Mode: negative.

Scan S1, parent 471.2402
strong (>30%): 471.2403 [C28H31N4O3- (precursor)]
medium (5-30%): 124.0767 [C7H10NO-] 116.0504 [C8H6N-] 187.1245 [C12H15N2-] 157.0766 [C10H9N2-] 284.1176 [C16H16N2O3-•] 137.0482 [C7H7NO2-•]
weak (<5%): 98.0609 [C5H8NO-] 239.1177 110.0608 [C6H8NO-] 155.0583 [C5H7N4O2-] 342.1800 335.9599 425.0539 112.0015 153.1749 50.9523
-> Likely formula C28H32N4O3 ([M-H]-, ion C28H31N4O3-). Estimated probability 0.90. Energy setting: 27.5.

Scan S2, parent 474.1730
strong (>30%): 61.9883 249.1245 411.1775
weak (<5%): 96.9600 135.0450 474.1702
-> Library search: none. Candidate ion formulas, none certain: C19H28N3O11- 0.43. Energy setting: 27.5.

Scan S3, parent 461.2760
strong (>30%): 59.0138 [C2H3O2-]
medium (5-30%): 71.0138 [C3H3O2-] 101.0244 [C4H5O3-] 401.2599 419.2192 113.0242 [C5H5O3-] 87.0086 [C3H3O3-] 417.2125 [C20H33O9- (C3H8 lost)] 85.0294 [C4H5O2-]
weak (<5%): 73.0294 [C3H5O2-] 89.0242 [C3H5O3-] 215.0712 [C13H11O3-] 214.0639 257.1762 419.2734
-> Best ion formula, uncertain: C23H41O9-. Estimated probability 0.83. Energy setting: 27.5.

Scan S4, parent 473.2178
strong (>30%): 59.0138 [C2H3O2-]
medium (5-30%): 160.8421 437.0899
-> Best ion formula, uncertain: C26H33O8-. Estimated probability 0.78. Energy setting: 27.5.
Possible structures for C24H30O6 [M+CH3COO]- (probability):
CC(=O)OCC(=O)C1(O)C(C)CC2C3CCC4=CC(=O)C=CC4(C)C3C(=O)CC21C, p=0.12
none of these, p=0.88

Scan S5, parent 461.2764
strong (>30%): 327.2169 59.0137 [C2H3O2-] 171.1023 [C9H15O3-]
medium (5-30%): 91.0399 [C3H7O3-] 211.1335 [C12H19O3-] 85.0292 [C4H5O2-] 229.1449 [C12H21O4-] 299.1644 461.2709 309.2077 [C18H29O4- (C5H12O5 lost)] 401.2535 152.9959 138.8790
weak (<5%): 147.1820 63.9942
-> Best ion formula, uncertain: C23H41O9-. Estimated probability 0.75. Energy setting: 27.5.

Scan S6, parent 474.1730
strong (>30%): 474.1733 [C19H28N3O11- (precursor)] 128.0352 [C5H6NO3-] 345.1306 [C14H21N2O8- (C5H7NO3 lost)]
medium (5-30%): 102.0560 [C4H8NO2-] 124.0402 [C6H6NO2-] 88.0402 [C3H6NO2-] 146.0460 [C5H8NO4-] 142.0505 [C6H8NO3-] 202.0723 [C8H12NO5-] 129.1034 [C6H13N2O-] 160.0616 [C6H10NO4-] 245.1146 [C10H17N2O5-] 116.0716 [C5H10NO2-] 100.0403 [C4H6NO2-]
weak (<5%): 159.0773 141.0665 89.0244 274.0929 58.0298 87.0558 166.0511 184.0621
-> Best ion formula, uncertain: C19H28N3O11-. Estimated probability 0.79. Energy setting: 27.5.

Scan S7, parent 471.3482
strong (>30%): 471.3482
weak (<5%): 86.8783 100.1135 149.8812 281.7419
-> Best ion formula, uncertain: C30H47O4-. Energy setting: 27.5.

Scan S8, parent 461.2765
strong (>30%): 327.2181 [C18H31O5- (C5H10O4 lost)] 59.0137 [C2H3O2-] 171.1028 [C9H15O3-]
medium (5-30%): 461.2721 [C23H41O9- (precursor)] 309.2098 211.1331 85.0293 [C4H5O2-] 91.0400 [C3H7O3-] 61.9885 215.1395 229.1431 446.5452
-> Best ion formula, uncertain: C23H41O9-. Estimated probability 0.75. Energy setting: 27.5.

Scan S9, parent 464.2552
strong (>30%): 464.2552 [C27H34N3O4- (precursor)]
medium (5-30%): 164.0717 [C9H10NO2-] 118.0660 [C8H8N-] 219.1502 [C13H19N2O-] 147.0450 [C9H7O2-] 58.0297 [C2H4NO-] 91.0551 [C7H7-]
weak (<5%): 108.0443 59.9277 97.0533 96.0459 [C5H6NO-] 95.0379 61.9853
-> Likely formula C27H35N3O4 ([M-H]-, ion C27H34N3O4-). Likely class: Carboxylic acids and derivatives. Estimated probability 0.84. Energy setting: 27.5.

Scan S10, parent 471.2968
strong (>30%): 59.0138 [C2H3O2-] 337.2386 [C20H33O4- (C5H10O4 lost)]
medium (5-30%): 148.9408 378.1324 168.2128 215.9386 309.7642
-> Best ion formula, uncertain: C25H43O8-. Estimated probability 0.75. Energy setting: 27.5.

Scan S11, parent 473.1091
strong (>30%): 259.0246 [C13H7O6-] 353.0669 [C19H13O7- (C4H8O4 lost)] 473.1094 [C23H21O11- (precursor)]
medium (5-30%): 189.0555 [C11H9O3-] 93.0344 [C6H5O-] 215.0344 59.0139 [C2H3O2-] 269.0447 243.0666 [C14H11O4-] 187.0402 [C11H7O3-] 203.0345 [C11H7O4-] 230.0211 231.0294 [C12H7O5-]
weak (<5%): 297.0769 [C17H13O5- (C6H8O6 lost)] 71.0139 [C3H3O2-] 429.1394 83.0138 101.0241 233.0459 325.0716 73.0292 96.9602
-> Likely formula C23H22O11 ([M-H]-, ion C23H21O11-). Estimated probability 0.80. Energy setting: 27.5.

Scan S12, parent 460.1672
strong (>30%): 118.0509 [C4H8NO3-]
medium (5-30%): 74.0247 [C2H4NO2-] 72.0090 [C2H2NO2-]
weak (<5%): 460.1684 [C16H30NO14- (precursor)]
-> Best ion formula, uncertain: C16H30NO14-. Estimated probability 0.57. Energy setting: 27.5.

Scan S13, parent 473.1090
strong (>30%): 268.0376 [C15H8O5-•] 473.1088 [C23H21O11- (precursor)]
medium (5-30%): 59.0138 [C2H3O2-] 269.0455 [C15H9O5-]
-> [M-H]- of C23H22O11; probably Apigenin 7-O-(6''-O-acetylglucoside), CC(=O)OCC1OC(Oc2cc(O)c3c(=O)cc(-c4ccc(O)cc4)oc3c2)C(O)C(O)C1O or a near isomer. Estimated probability 0.81. Energy setting: 27.5.
Possible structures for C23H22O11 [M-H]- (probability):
CC(=O)OCC1OC(Oc2ccc(-c3cc(=O)c4c(O)cc(O)cc4o3)cc2)C(O)C(O)C1O (in silico), p=0.09
Apigenin 7-O-(6''-O-acetylglucoside), CC(=O)OCC1OC(Oc2cc(O)c3c(=O)cc(-c4ccc(O)cc4)oc3c2)C(O)C(O)C1O, p=0.08
none of these, p=0.83

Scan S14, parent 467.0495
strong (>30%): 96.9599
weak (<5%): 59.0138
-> Likely inorganic or metal-containing ion. Estimated probability 0.80. Energy setting: 27.5.

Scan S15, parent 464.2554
strong (>30%): 464.2556 [C27H34N3O4- (precursor)]
medium (5-30%): 164.0715 [C9H10NO2-] 219.1500 [C13H19N2O-] 147.0451 [C9H7O2-] 118.0660 [C8H8N-] 58.0298 [C2H4NO-]
weak (<5%): 91.0550 [C7H7-] 446.2427 245.1044 355.3840 72.0087 [C2H2NO2-] 227.9209 445.0623 91.0962 95.0370 385.9411
-> Likely formula C27H35N3O4 ([M-H]-, ion C27H34N3O4-). Estimated probability 0.84. Energy setting: 27.5.

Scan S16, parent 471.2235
strong (>30%): 59.0138 [C2H3O2-]
medium (5-30%): 89.0243 [C3H5O3-] 71.0138 [C3H3O2-] 113.0243 [C5H5O3-] 101.0245 [C4H5O3-] 411.2007 119.0347 [C4H7O4-] 85.0295 [C4H5O2-] 73.0294 [C3H5O2-]
weak (<5%): 179.0557 429.2120
-> Likely formula C23H36O10 ([M-H]-, ion C23H35O10-). Estimated probability 0.76. Energy setting: 27.5.

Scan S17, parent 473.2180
strong (>30%): 59.0138 [C2H3O2-]
weak (<5%): 413.1995
-> Likely formula C26H34O8 ([M-H]-, ion C26H33O8-). Estimated probability 0.89. Energy setting: 27.5.
Possible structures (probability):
CC(=O)OCC(=O)C1(OO)C(C)CC2C3CCC4=CC(=O)C=CC4(C)C3C(OC(C)=O)CC21C as [M-H]-, p=0.07
CC(=O)OCC(=O)C1(O)C(C)CC2C3CCC4=CC(=O)C=CC4(C)C3C(=O)CC21C as [M+CH3COO]-, p=0.03
none of these, p=0.90

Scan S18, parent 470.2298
strong (>30%): 135.0452 [C8H7O2-] 470.2298 [C25H32N3O6- (precursor)]
medium (5-30%): 334.1774 [C17H24N3O4- (C8H8O2 lost)] 291.1718 [C16H23N2O3- (C9H9NO3 lost)] 161.0238 [C9H5O3-] 121.0297 [C7H5O2-]
weak (<5%): 308.1986 [C16H26N3O3- (C9H6O3 lost)] 257.0931
-> Tentatively O=C(C=Cc1ccc(O)c(O)c1)NCCCNCCCCNC(=O)CCc1ccc(O)c(O)c1 or a related isomer (C25H33N3O6, [M-H]-). Estimated probability 0.51. Energy setting: 27.5.
Possible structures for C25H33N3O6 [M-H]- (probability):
O=C(C=Cc1ccc(O)c(O)c1)NCCCNCCCCNC(=O)CCc1ccc(O)c(O)c1, p=0.41
none of these, p=0.59

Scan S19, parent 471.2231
strong (>30%): 59.0138 [C2H3O2-]
medium (5-30%): 89.0242 [C3H5O3-] 71.0137 [C3H3O2-] 101.0243 [C4H5O3-] 73.0294 [C3H5O2-] 471.2293 [C23H35O10- (precursor)] 113.0242 [C5H5O3-] 135.0452 [C8H7O2-]
weak (<5%): 411.2013 161.0452 [C6H9O5-] 119.0350 429.2101 179.0557 85.0293
-> Likely formula C23H36O10 ([M-H]-, ion C23H35O10-). Estimated probability 0.75. Energy setting: 27.5.

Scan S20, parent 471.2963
strong (>30%): 59.0138 [C2H3O2-] 319.2282 [C20H31O3- (C5H12O5 lost)] 337.2379 [C20H33O4- (C5H10O4 lost)]
medium (5-30%): 115.1009 79.0182 [C5H3O-] 231.8886
-> Best ion formula, uncertain: C25H43O8-. Estimated probability 0.79. Energy setting: 27.5.

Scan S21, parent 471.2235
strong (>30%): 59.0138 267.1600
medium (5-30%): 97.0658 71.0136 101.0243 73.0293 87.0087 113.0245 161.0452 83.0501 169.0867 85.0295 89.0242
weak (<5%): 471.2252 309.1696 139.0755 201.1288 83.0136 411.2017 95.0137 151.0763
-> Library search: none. Formula: undetermined. Fragments with one fitting formula: 113.0245 C5H5O3-, 101.0243 C4H5O3-, 97.0658 C6H9O-, 89.0242 C3H5O3-, 87.0087 C3H3O3-, 85.0295 C4H5O2-, 83.0501 C5H7O-, 73.0293 C3H5O2-, 71.0136 C3H3O2-, 59.0138 C2H3O2-. Energy setting: 27.5.

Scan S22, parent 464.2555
strong (>30%): 464.2556 [C27H34N3O4- (precursor)]
medium (5-30%): 164.0717 [C9H10NO2-] 219.1499 [C13H19N2O-] 147.0452 [C9H7O2-] 58.0297 [C2H4NO-] 118.0658 [C8H8N-] 59.0137 [C2H3O2-]
weak (<5%): 91.0550 [C7H7-] 72.0089 [C2H2NO2-] 155.1905 196.2408 61.9881
-> Likely formula C27H35N3O4 ([M-H]-, ion C27H34N3O4-). Estimated probability 0.84. Energy setting: 27.5.

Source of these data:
Organism listed for the study: Selaginella moellendorffii
MS platform: Q Exactive
Dataset: Reference metabolome of Selaginella moellendorffii, several tissues, redundant spectra removed
